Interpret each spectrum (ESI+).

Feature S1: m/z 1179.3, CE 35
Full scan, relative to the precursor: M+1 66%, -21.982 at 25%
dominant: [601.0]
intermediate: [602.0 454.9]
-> Ion formula C54H60NaO28+; adduct and structure open. This ion alone may not settle the call. Observed at 36.8 min.

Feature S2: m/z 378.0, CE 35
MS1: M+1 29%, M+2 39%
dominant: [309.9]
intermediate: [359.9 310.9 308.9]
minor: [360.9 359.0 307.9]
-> Ion formula C15H17Cl3N3O2+; adduct and structure open. What was isolated is the M+2 isotope of that ion. Observed at 12.6 min.

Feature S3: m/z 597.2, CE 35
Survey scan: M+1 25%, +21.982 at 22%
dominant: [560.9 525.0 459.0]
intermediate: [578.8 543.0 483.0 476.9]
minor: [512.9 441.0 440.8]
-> Tentative composition C27H33O15+. The call may need more than this one scan. Observed at 27.5 min.

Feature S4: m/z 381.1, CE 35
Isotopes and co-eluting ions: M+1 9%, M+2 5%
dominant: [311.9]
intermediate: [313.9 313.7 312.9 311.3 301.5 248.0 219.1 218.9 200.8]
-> Tentative composition C15H18NaO10+. The call may need more than this one scan. Observed at 6.7 min.

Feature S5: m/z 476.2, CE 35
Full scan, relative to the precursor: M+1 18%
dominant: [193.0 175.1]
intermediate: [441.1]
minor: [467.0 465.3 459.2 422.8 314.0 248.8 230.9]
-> Tentative composition C22H38NO10+. The call may need more than this one scan. Observed at 41.2 min.

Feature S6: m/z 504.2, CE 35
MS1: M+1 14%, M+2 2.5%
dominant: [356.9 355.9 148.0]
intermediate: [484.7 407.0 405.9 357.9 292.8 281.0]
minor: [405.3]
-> Tentative composition C18H34NO15+. The call may need more than this one scan. Observed at 6.2 min.

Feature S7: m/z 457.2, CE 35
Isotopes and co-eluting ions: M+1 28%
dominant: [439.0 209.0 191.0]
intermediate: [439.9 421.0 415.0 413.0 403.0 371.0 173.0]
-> Tentative composition C22H33O10+. The call may need more than this one scan. Observed at 35.9 min.

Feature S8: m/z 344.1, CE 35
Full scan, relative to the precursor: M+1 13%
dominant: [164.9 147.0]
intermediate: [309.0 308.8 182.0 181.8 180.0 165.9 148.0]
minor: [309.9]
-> Tentative composition C15H22NO8+. The call may need more than this one scan. Observed at 27.4 min.

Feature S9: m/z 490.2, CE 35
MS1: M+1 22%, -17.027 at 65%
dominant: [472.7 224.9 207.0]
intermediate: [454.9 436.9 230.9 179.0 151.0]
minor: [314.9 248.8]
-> Tentative composition C22H36NO11+. The call may need more than this one scan. Observed at 39.1 min.

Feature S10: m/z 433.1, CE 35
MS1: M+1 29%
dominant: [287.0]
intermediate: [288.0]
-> Ion formula C21H21O10+; adduct and structure open. Possibly formed in the source. Observed at 34.1 min.

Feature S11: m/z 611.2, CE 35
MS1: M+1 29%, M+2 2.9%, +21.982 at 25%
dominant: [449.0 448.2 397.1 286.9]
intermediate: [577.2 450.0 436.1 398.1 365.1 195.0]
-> Tentative composition C27H31O16+. The call may need more than this one scan. Observed at 28.6 min.

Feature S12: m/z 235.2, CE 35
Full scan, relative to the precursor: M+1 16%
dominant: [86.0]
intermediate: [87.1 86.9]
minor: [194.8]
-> Tentative composition C14H23N2O+. The call may need more than this one scan. Observed at 28.9 min.

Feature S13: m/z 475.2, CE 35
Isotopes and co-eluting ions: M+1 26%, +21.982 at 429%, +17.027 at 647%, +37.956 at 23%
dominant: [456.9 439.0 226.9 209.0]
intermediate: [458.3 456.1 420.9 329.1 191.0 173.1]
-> Tentative composition C22H35O11+. The call may need more than this one scan. Observed at 36.4 min.

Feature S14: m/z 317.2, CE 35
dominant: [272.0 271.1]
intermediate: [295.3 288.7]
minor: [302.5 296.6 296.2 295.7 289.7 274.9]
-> Tentative composition C13H25N4O5+. The call may need more than this one scan. Observed at 5.1 min.

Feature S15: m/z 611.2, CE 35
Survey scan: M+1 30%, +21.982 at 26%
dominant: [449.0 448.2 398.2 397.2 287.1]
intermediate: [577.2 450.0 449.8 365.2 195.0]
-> Tentative composition C27H31O16+. The call may need more than this one scan. Observed at 27.6 min.

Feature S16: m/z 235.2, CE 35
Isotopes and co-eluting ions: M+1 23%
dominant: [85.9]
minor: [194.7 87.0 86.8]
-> Tentative composition C14H23N2O+. The call may need more than this one scan. Observed at 16.7 min.

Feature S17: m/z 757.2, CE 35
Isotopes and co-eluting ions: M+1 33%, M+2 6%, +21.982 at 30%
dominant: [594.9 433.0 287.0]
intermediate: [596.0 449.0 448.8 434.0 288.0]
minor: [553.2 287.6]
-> Tentative composition C33H41O20+. The call may need more than this one scan. Observed at 31.5 min.

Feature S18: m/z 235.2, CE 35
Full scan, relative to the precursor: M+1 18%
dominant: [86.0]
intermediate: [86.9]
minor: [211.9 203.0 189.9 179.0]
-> Tentative composition C14H23N2O+. The call may need more than this one scan. Observed at 11.4 min.

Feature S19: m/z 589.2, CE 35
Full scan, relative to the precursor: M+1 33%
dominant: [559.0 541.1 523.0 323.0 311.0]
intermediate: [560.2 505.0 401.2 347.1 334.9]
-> Tentative composition C27H34NaO13+. The call may need more than this one scan. Observed at 33.4 min.

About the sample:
Source given for the study: Lotus japonicus
Acquired on: LTQ-FT (Thermo Fisher Scientific)
Sample: tissue: leaf; ecotype: MG-20; organism: Lotus japonicus
Title: Metabolic profiling of flavonoids in Lotus japonicus
Repository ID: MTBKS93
